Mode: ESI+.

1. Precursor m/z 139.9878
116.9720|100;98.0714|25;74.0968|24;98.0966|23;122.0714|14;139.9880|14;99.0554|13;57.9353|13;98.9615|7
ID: Reads as nickel adduct ion (NiC4H6N2+). Confidence 0.60. Observed at 7.7 min.

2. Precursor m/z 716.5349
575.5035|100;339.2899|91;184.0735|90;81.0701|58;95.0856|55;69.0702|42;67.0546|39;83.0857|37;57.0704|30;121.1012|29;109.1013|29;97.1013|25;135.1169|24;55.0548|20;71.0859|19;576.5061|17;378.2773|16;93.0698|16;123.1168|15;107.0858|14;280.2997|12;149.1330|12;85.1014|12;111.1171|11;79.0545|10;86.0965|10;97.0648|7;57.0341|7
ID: Fragments with one fitting formula: 95.0856 C7H11+, 83.0857 C6H11+, 81.0701 C6H9+, 69.0702 C5H9+, 67.0546 C5H7+. Observed at 7.7 min.

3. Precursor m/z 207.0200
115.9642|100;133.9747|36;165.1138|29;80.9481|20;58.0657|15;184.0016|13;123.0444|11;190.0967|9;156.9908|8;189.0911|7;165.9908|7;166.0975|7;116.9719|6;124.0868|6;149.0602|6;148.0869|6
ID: Likely inorganic or metal-containing ion. A better scan would help confirm this. Confidence 0.78. Observed at 7.7 min.

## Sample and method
Organism or sample type: Homo sapiens
MS platform: Q Exactive
Material: anal region
Clinical group: healthy
Method: C18 positive ESI, Q Exactive
Extract: ethanol-water (9:1)
Study: Amerindians UrbanizationGradient
Tags: feces, urine, skin, urban
MassIVE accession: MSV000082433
